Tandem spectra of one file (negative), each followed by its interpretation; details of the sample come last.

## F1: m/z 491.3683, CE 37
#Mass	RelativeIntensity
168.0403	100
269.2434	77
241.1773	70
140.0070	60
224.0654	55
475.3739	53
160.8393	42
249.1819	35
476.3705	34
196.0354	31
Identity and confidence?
Tentative composition C30H51O5-. A better scan would help confirm this. Some main peaks are unassigned, so the spectrum may be mixed. Retention 9.9 min.

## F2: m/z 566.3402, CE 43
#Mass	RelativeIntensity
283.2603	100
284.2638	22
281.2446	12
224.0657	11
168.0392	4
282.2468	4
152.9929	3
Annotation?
Candidate ion formulas, none certain: C29H48N3O8- (score 0.20, explains 78%). Retention 10.0 min.

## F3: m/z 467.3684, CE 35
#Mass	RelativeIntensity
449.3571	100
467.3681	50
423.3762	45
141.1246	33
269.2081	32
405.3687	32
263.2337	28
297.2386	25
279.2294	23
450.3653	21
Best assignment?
Tentative composition C28H51O5-. A better scan would help confirm this. Some main peaks are unassigned, so the spectrum may be mixed. Retention 10.0 min.

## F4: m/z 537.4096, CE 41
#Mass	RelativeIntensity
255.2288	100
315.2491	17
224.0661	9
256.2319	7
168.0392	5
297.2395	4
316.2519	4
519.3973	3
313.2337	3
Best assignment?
Tentative composition C32H57O6-. A better scan would help confirm this. Some main peaks are unassigned, so the spectrum may be mixed. Retention 10.0 min.

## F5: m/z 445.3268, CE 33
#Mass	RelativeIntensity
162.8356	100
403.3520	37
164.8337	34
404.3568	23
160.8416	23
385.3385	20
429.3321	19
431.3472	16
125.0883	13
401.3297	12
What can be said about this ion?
Tentative composition C28H45O4-. A better scan would help confirm this. Some main peaks are unassigned, so the spectrum may be mixed. Retention 10.0 min.

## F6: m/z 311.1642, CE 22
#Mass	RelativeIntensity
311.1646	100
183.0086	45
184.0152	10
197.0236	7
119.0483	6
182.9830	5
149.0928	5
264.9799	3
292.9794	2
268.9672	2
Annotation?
Tentative composition C20H23O3-. A better scan would help confirm this. Retention 10.0 min.

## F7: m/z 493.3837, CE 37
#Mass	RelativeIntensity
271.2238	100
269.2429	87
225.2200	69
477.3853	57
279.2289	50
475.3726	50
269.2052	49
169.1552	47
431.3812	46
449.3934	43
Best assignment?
Tentative composition C30H53O5-. A better scan would help confirm this. Some main peaks are unassigned, so the spectrum may be mixed. Retention 10.0 min.

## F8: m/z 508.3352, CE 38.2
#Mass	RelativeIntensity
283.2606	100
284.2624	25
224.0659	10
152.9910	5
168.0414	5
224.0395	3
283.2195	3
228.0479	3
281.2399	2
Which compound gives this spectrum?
Tentatively CCCCCCCCCCCCCCCCCC(=O)OCC(O)COP(=O)(O)OCCN(C)C or a related isomer (C25H52NO7P, [M-H]-). Class: Glycerophospholipids. Retention 10.1 min.
Structure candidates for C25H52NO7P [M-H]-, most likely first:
  CCCCCCCCCCCCCCCCCC(=O)OCC(O)COP(=O)(O)OCCN(C)C, p=29%
  other, p=71%
Annotated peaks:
  283.2606 C18H35O2-

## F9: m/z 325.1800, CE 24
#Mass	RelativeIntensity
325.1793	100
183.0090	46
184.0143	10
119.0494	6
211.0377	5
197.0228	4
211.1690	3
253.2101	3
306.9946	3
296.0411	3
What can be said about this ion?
Composition C18H29O3S-; not identified further. A better scan would help confirm this. Retention 10.1 min.

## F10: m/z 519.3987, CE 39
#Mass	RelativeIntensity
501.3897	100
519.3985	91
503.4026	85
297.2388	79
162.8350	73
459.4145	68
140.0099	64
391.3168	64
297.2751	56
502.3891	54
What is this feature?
Precursor loses H2O to 501.3897. Retention 10.1 min.

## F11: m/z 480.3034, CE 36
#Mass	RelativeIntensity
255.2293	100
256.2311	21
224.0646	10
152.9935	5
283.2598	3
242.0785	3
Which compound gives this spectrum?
Tentative composition C23H47NO7P-. Some main peaks are unassigned, so the spectrum may be mixed. Retention 10.1 min.

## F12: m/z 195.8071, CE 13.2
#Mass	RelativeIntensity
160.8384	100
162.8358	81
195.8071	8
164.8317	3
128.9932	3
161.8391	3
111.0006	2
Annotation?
Reads as inorganic or metal-containing ion. Retention 10.2 min.

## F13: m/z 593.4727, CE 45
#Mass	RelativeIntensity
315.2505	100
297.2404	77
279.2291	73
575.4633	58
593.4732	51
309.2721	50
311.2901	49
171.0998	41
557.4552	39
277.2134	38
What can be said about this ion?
Composition C36H65O6-; not identified further. A better scan would help confirm this. Retention 10.2 min.

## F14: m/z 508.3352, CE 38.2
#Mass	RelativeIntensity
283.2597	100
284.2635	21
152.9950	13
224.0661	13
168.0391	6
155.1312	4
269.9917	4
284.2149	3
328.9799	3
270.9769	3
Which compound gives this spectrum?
Tentative composition C25H51NO7P-. A better scan would help confirm this. Retention 10.2 min.

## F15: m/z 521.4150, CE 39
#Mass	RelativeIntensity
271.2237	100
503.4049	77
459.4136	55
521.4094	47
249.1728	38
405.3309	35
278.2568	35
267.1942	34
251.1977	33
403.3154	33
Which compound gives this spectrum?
Precursor loses H2O to 503.4049. Retention 10.3 min.

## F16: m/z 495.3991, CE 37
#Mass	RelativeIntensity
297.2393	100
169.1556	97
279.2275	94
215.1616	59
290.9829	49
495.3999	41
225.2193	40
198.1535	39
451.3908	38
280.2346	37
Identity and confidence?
Composition C30H55O5-; not identified further. A better scan would help confirm this. Some main peaks are unassigned, so the spectrum may be mixed. Retention 10.3 min.

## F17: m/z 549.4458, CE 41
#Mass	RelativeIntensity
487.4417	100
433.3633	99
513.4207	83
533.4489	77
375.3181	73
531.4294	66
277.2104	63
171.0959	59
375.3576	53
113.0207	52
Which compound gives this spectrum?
Candidate ion formulas, none certain: C29H61N2O7- (score 0.10, explains 58%). Retention 10.3 min.

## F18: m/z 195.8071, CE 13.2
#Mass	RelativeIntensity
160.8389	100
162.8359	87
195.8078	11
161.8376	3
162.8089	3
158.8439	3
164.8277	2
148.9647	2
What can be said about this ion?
Reads as inorganic or metal-containing ion. Retention 10.4 min.

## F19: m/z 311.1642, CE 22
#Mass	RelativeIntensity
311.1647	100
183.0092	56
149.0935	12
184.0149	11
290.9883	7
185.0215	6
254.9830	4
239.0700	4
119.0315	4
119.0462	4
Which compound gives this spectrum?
Tentative composition C20H23O3-. A better scan would help confirm this. Retention 10.4 min.

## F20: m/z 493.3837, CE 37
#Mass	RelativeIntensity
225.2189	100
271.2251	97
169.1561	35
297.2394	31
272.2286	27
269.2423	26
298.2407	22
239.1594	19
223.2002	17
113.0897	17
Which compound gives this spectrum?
Unassigned. Retention 10.4 min.

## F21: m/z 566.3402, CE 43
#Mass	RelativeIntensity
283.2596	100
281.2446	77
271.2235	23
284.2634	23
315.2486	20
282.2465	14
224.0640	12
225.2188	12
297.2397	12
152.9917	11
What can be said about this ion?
Tentative composition C27H53NO9P-. The call may need more than this one scan. Retention 10.4 min.

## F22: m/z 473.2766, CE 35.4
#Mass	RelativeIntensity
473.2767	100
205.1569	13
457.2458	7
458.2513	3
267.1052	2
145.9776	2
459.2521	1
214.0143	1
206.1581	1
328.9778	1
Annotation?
C28H42O4P-; most likely C28H43O4P as [M-H]-. No structure assigned. A better scan would help confirm this. Retention 10.4 min.
Structure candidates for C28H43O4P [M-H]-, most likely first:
  bis(2,4-ditert-butylphenyl) hydrogen phosphate, CC(C)(C)c1ccc(OP(=O)(O)Oc2ccc(C(C)(C)C)cc2C(C)(C)C)c(C(C)(C)C)c1, p=35%
  bis(3,5-ditert-butyl-4-hydroxyphenyl)phosphinic acid, CC(C)(C)c1cc(P(=O)(O)c2cc(C(C)(C)C)c(O)c(C(C)(C)C)c2)cc(C(C)(C)C)c1O, p=9%
  bis(3,5-ditert-butylphenyl) hydrogen phosphate, CC(C)(C)c1cc(OP(=O)(O)Oc2cc(C(C)(C)C)cc(C(C)(C)C)c2)cc(C(C)(C)C)c1, p=4%
  other, p=52%
Annotated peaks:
  205.1569 C14H21O-
  457.2458 C27H38O4P- (loss of CH4)
  473.2767 precursor

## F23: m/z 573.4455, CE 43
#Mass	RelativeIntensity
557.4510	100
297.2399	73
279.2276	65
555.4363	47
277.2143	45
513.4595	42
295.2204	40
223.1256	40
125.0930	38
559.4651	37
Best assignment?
Tentative composition C36H61O5-. A better scan would help confirm this. Some main peaks are unassigned, so the spectrum may be mixed. Retention 10.4 min.

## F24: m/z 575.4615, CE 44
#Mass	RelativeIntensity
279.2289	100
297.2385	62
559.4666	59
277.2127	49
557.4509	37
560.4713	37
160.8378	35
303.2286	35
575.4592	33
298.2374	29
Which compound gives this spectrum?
Composition C36H63O5-; not identified further. A better scan would help confirm this. Some main peaks are unassigned, so the spectrum may be mixed. Retention 10.5 min.

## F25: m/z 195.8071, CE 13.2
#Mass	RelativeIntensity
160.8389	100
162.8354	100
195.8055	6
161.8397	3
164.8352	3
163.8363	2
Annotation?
Reads as inorganic or metal-containing ion. Retention 10.6 min.

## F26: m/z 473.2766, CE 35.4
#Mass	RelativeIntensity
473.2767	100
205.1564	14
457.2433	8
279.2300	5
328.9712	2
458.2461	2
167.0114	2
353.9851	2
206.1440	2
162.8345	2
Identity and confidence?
Tentative composition C28H42O4P-. A better scan would help confirm this. Retention 10.6 min.

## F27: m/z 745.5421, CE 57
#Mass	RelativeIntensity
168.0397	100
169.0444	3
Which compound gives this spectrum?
Tentative composition C40H78N2O8P-. This ion alone may not settle the call. Retention 10.6 min.

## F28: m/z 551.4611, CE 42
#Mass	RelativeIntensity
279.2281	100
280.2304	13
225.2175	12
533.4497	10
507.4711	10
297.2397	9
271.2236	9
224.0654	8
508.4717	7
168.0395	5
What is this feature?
Tentative composition C34H63O5-. A better scan would help confirm this. Some main peaks are unassigned, so the spectrum may be mixed. Retention 10.6 min.

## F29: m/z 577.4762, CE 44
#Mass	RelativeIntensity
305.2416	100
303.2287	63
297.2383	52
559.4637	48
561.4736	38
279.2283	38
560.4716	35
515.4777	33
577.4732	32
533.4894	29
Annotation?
Tentative composition C36H65O5-. A better scan would help confirm this. Some main peaks are unassigned, so the spectrum may be mixed. Retention 10.6 min.

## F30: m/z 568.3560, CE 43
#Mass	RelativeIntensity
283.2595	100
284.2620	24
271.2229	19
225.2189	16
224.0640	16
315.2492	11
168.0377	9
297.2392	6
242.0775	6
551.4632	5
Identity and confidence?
Tentative composition C27H55NO9P-. The call may need more than this one scan. Some main peaks are unassigned, so the spectrum may be mixed. Retention 10.6 min.

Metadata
Species: Homo sapiens
Instrument: Agilent 6550 QTOF
Material: follicular fluid
Method: RPLC negative mode
Clinical group: unexplained infertility
Sample: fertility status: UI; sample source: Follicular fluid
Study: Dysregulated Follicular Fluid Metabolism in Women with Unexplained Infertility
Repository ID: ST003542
